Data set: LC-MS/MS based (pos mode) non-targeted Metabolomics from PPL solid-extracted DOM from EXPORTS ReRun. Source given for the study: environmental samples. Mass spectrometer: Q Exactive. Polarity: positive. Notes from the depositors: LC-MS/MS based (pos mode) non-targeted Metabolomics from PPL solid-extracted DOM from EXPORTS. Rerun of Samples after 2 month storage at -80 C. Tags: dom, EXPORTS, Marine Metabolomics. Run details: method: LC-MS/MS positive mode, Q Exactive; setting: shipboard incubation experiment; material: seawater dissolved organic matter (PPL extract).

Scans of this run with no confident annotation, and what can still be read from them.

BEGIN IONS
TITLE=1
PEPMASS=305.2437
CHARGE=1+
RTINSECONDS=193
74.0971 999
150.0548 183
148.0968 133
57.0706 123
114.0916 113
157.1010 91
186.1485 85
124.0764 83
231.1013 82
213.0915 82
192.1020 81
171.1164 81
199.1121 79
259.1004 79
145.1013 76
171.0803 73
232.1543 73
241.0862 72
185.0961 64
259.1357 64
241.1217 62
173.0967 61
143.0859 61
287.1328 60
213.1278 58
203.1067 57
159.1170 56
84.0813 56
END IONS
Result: Candidate ion formulas, none certain: C15H33N2O4+ 0.11. By mass alone: 114.0916 C6H12NO+, 84.0813 C5H10N+, 74.0971 C4H12N+.

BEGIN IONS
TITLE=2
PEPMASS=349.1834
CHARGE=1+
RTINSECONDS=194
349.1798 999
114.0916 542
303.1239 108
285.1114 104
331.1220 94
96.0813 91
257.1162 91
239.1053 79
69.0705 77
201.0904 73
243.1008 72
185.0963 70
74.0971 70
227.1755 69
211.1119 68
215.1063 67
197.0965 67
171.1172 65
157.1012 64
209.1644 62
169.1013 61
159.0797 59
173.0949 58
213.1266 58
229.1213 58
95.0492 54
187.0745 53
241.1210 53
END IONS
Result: By mass alone: 171.1172 C13H15+, 169.1013 C13H13+, 114.0916 C6H12NO+, 96.0813 C6H10N+, 95.0492 C6H7O+, 74.0971 C4H12N+, 69.0705 C5H9+.

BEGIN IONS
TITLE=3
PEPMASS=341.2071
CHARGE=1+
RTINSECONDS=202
210.1124 999 C11H16NO3+
182.1176 704 C10H16NO2+
96.0812 679 C6H10N+
114.0916 656 C6H12NO+
132.1020 139 C6H14NO2+
209.1285 120 C11H17N2O2+
69.0705 72 C5H9+
192.1020 63 C11H14NO2+
341.2063 50 precursor
97.0288 46 C5H5O2+
114.0555 41 C5H8NO2+
END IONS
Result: C17H29N2O5+; most likely C17H28N2O5 as [M+H]+. No structure assigned. Confidence 0.90.

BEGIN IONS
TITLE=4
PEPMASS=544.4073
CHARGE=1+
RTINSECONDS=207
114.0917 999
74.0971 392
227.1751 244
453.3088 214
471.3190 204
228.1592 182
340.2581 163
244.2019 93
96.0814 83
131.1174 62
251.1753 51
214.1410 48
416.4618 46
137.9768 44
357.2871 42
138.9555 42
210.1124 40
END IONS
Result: By mass alone: 114.0917 C6H12NO+, 96.0814 C6H10N+, 74.0971 C4H12N+.

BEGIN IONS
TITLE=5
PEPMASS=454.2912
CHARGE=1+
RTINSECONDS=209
114.0916 999 C6H12NO+
210.1124 387 C11H16NO3+
228.1591 329
182.1176 297 C10H16NO2+
96.0812 232 C6H10N+
115.0951 195
229.1628 169
132.1022 81 C6H14NO2+
227.1751 74
245.1859 69 C12H25N2O3+
74.0970 68 C4H12N+
97.0845 67
69.0705 61 C5H9+
342.2460 52
209.1639 48
210.1678 44
209.1285 41 C11H17N2O2+
END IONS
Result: C23H40N3O6+; most likely C23H39N3O6 as [M+H]+. No structure assigned. Confidence 0.71.
Candidates for C23H39N3O6 [M+H]+, with the chance of each: CC1CC(=O)N(CCCCCC(=O)NCCCCCC(=O)NCCCCCC(=O)O)C1=O (in silico) (0.11); none of these (0.89)

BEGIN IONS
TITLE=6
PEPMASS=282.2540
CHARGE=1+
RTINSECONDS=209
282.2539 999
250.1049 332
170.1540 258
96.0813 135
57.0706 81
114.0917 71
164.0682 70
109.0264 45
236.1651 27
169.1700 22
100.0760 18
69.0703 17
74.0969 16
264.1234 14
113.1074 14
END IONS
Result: By mass alone: 170.1540 C10H20NO+, 114.0917 C6H12NO+, 100.0760 C5H10NO+, 96.0813 C6H10N+, 69.0703 C5H9+.

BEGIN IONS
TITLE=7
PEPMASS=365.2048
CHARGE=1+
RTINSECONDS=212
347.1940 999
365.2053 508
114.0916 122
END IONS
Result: Tentative composition C17H30N2NaO5+. This ion alone may not settle the call.

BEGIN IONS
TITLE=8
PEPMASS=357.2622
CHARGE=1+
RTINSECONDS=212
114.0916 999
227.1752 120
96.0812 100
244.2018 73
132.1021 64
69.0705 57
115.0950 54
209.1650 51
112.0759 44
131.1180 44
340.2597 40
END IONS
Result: By mass alone: 132.1021 C6H14NO2+, 114.0916 C6H12NO+, 96.0812 C6H10N+, 69.0705 C5H9+.

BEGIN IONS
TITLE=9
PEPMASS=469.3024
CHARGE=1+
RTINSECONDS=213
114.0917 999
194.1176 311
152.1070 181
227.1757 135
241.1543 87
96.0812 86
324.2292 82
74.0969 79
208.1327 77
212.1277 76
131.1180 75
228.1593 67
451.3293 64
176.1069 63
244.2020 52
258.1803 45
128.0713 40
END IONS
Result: By mass alone: 131.1180 C6H15N2O+, 114.0917 C6H12NO+, 96.0812 C6H10N+, 74.0969 C4H12N+.

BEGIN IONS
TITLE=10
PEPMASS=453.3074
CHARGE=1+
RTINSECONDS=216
114.0917 999 C6H12NO+
210.1126 677 C11H16NO3+
182.1178 443 C10H16NO2+
227.1755 194 C12H23N2O2+
228.1596 128 C12H22NO3+
131.1181 94 C6H15N2O+
96.0813 91 C6H10N+
244.2021 91 C12H26N3O2+
209.1293 72 C11H17N2O2+
226.1911 66
69.0706 46 C5H9+
192.1026 40 C11H14NO2+
217.8497 40
END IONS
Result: Tentative composition C23H41N4O5+. Confidence 0.58.
Candidates for C23H40N4O5 [M+H]+, with the chance of each: CC1CC(=O)N(CCCCCC(=O)NCCCCCC(=O)NCCCCCC(N)=O)C1=O (in silico) (0.11); none of these (0.89)

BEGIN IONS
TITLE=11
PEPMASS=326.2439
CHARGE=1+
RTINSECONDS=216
225.1597 999 C12H21N2O2+
114.0916 595 C6H12NO+
208.1333 414 C12H18NO2+
112.0760 381 C6H10NO+
131.1181 365 C6H15N2O+
224.1758 235 C12H22N3O+
96.0813 145 C6H10N+
242.1862 128 C12H24N3O2+ (loss of C5H8O)
69.0705 97 C5H9+
95.0496 90 C6H7O+
111.0920 87 C6H11N2+
113.1077 61 C6H13N2+
207.1494 58 C12H19N2O+
196.1334 56 C11H18NO2+
195.1210 41
END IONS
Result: Tentative composition C17H32N3O3+. Confidence 0.79.

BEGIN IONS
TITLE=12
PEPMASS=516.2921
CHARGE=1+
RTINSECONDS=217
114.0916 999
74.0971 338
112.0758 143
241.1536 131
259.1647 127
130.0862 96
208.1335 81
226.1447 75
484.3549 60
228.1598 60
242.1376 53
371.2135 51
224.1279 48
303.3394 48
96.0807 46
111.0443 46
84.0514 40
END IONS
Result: By mass alone: 130.0862 C6H12NO2+, 114.0916 C6H12NO+, 112.0758 C6H10NO+, 74.0971 C4H12N+.

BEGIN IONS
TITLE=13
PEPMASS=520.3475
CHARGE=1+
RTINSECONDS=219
520.3472 999 precursor
114.0917 174 C6H12NO+
228.1603 127 C12H22NO3+
74.0970 69 C4H12N+
219.2425 61
429.2612 28
89.0599 27
227.1753 17 C12H23N2O2+
303.3175 15
133.0859 15
57.0704 15 C4H9+
494.1189 14
440.2233 14
109.0649 13 C7H9O+
207.1148 12
77.8860 11
END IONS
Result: C25H47N5NaO5+; most likely C25H47N5O5 as [M+Na]+. No structure assigned. This ion alone may not settle the call. Confidence 0.80.

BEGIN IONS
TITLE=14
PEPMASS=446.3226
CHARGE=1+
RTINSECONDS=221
210.1125 999 C11H16NO3+
59.0499 828 C3H7O+
89.0602 809
114.0916 794 C6H12NO+
103.0758 672 C5H11O2+
341.2069 535
182.1177 466 C10H16NO2+
74.0970 435 C4H12N+
133.0859 328
147.1018 187 C7H15O3+
323.1962 108
209.1280 105
132.1015 82 C6H14NO2+
96.0810 74 C6H10N+
100.0757 70 C5H10NO+
192.1013 62
177.1118 57
210.0907 56
228.1590 56
210.1346 56 C8H20NO5+
69.0702 49 C5H9+
224.1277 46
57.0704 41 C4H9+
71.0497 41 C4H7O+
227.1758 40 C12H23N2O2+
END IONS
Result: C22H44N3O6+; most likely C22H40N2O6 as [M+NH4]+. No structure assigned. A better scan would help confirm this. Confidence 0.85.
Candidates for C22H40N2O6 [M+NH4]+, with the chance of each: CC(C)(C)OC(=O)CCCCC(=O)NCCCCCC(=O)NCCCCCC(=O)O (in silico) (0.12); none of these (0.88)

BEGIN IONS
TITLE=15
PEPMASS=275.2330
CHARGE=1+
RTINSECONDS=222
74.0971 999 C4H12N+
100.0761 323 C5H10NO+
257.1288 137
114.0917 121 C6H12NO+
57.0706 99 C4H9+
242.1047 90
228.0889 76
229.1246 61
229.0961 54
173.0966 47
159.0806 42
183.1176 42
187.1116 40
END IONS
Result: Tentative composition C14H31N2O3+. Confidence 0.82.

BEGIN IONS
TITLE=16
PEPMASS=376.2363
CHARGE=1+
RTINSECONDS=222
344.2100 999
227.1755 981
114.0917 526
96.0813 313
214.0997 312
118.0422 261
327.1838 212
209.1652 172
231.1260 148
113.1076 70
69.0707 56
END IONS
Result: Neutral losses: CH4O to 344.2100. By mass alone: 114.0917 C6H12NO+, 113.1076 C6H13N2+, 96.0813 C6H10N+.

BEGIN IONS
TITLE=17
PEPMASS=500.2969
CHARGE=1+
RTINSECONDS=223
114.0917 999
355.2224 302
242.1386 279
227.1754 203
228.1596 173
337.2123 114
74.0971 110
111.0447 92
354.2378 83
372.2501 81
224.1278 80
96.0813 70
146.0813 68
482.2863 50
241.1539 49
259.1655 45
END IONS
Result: By mass alone: 146.0813 C6H12NO3+, 114.0917 C6H12NO+, 111.0447 C6H7O2+, 96.0813 C6H10N+, 74.0971 C4H12N+.

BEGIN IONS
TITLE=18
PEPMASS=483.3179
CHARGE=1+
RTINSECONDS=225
114.0916 999 C6H12NO+
228.1596 250 C12H22NO3+
227.1754 248 C12H23N2O2+
208.1332 199 C12H18NO2+
338.2434 157
96.0810 118 C6H10N+
225.1597 106 C12H21N2O2+
112.0761 96 C6H10NO+
131.1181 87 C6H15N2O+
74.0971 63 C4H12N+
95.0495 53 C6H7O+
69.0706 48 C5H9+
354.2374 48
END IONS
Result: Tentative composition C24H43N4O6+. A better scan would help confirm this. Confidence 0.81.

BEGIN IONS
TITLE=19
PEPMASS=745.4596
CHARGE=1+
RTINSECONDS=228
228.1596 999 C12H22NO3+
114.0917 728 C6H12NO+
373.2336 248 C18H33N2O6+
355.2229 232 C18H31N2O5+
132.1020 48 C6H14NO2+
END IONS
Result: C36H65N4O12+; most likely C18H32N2O6 as [2M+H]+. No structure assigned. This ion alone may not settle the call. Confidence 0.72.
